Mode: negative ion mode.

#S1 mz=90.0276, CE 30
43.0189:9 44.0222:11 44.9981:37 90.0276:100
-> Mass differences fit CH2O2 to 44.0222. Ion formula C3H5O3-; adduct and structure open. What was isolated is the M+1 isotope of that ion. (p = 0.98). RT 58 s.

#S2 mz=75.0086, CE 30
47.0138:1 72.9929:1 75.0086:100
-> Mass differences fit CO to 47.0138. Ion formula probably C2H3O3-. May be an in-source fragment. (p = 0.88). RT 63 s.

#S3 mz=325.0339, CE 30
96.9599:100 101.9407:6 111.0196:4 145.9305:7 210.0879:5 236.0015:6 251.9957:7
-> Ion formula probably C9H13N2O9S-. (p = 0.60). RT 62 s.
Ranked candidates for C9H14N2O9S [M-H]-: 12% O=C1CCN(C2OC(COS(=O)(=O)O)C(O)C2O)C(=O)N1 (in silico); 88% not listed

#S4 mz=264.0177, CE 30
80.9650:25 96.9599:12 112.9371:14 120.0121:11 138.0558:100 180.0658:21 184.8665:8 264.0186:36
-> Tentative formulas, best first: C8H10NO7S-, score 0.95. Top candidate: [M-H]- of C8H11NO7S. RT 62 s.

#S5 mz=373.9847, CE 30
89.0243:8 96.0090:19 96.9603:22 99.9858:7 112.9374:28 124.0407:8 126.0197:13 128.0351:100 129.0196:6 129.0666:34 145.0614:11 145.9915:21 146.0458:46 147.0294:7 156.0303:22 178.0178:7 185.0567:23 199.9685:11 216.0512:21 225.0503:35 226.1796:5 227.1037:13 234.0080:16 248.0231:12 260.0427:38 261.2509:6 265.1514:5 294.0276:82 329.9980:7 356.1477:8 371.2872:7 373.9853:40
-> Mass differences fit SO3 to 294.0276. Tentative formulas, best first: C11H9N3O8PS-, score 0.11; C9H12NO11S2-, score 0.11. RT 62 s.

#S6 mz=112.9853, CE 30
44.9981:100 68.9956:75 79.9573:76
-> Mass differences fit CO2 to 68.9956. Ion formula probably C2F3O2-. The spectrum may be mixed. RT 62 s.

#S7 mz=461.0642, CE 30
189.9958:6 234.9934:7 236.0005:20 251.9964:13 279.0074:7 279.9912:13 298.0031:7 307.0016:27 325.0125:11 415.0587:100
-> Mass differences fit CH2O2 to 415.0587. RT 59 s.

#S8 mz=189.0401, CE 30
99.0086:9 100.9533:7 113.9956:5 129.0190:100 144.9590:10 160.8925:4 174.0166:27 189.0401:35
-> Mass differences fit C2H4O2 to 129.0190. Ion formula C7H9O6-; adduct and structure open. A better scan would help confirm this. (p = 0.95). RT 62 s.

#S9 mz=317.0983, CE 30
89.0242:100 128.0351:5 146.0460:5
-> Ion formula probably C12H17N2O8-. (p = 0.73). RT 63 s.

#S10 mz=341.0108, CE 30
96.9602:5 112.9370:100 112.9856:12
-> Tentative formulas, best first: C9H13N2O8S2-, score 0.31. RT 62 s.

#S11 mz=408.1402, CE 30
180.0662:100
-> Ion formula probably C18H22N3O8-. (p = 0.72). RT 63 s.

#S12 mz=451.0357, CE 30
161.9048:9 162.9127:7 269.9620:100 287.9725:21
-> Likely inorganic or metal-containing ion. (p = 0.80). RT 59 s.

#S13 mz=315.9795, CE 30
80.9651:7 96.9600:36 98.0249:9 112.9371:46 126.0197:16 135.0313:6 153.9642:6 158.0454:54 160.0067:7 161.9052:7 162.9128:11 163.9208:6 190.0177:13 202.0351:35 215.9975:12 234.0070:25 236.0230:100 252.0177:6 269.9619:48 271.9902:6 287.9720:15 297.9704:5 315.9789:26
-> Mass differences fit SO3 to 236.0230. RT 60 s.

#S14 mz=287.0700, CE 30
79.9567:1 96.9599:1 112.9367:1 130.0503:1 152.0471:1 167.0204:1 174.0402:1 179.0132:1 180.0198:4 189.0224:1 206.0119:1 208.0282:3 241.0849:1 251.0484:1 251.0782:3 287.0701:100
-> Mass differences fit 2 H2O to 251.0484. RT 61 s.

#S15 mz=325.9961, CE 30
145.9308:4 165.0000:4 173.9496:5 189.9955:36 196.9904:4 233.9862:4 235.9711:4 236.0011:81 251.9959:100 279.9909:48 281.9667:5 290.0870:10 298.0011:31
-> Likely iron adduct ion: FeC11H12NO7-. (p = 0.56). RT 60 s.

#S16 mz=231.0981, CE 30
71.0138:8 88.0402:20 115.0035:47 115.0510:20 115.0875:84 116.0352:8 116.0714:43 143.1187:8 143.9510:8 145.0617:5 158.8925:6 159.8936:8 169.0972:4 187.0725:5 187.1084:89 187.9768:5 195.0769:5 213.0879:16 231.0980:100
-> Mass differences fit H2O to 213.0879, CO2 to 187.1084. [M-H]- of C9H16N2O5; a weak lead is H-val-asp-oh, CC(C)C(N)C(=O)NC(CC(=O)O)C(=O)O or something close to it. Likely class: Carboxylic acids and derivatives. (p = 0.63). RT 57 s.
Ranked candidates for C9H16N2O5 [M-H]-: 63% H-val-asp-oh, CC(C)C(N)C(=O)NC(CC(=O)O)C(=O)O; 37% not listed

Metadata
Species: Mus musculus
MS platform: Thermo Orbitrap Exploris 120
Sample metadata: extract: 80% methanol-water; material: ileal contents; dose: 12 mg/kg; strain: C57BL/6J; treatment: sodium fluoride (gavage); time: 8 weeks
Data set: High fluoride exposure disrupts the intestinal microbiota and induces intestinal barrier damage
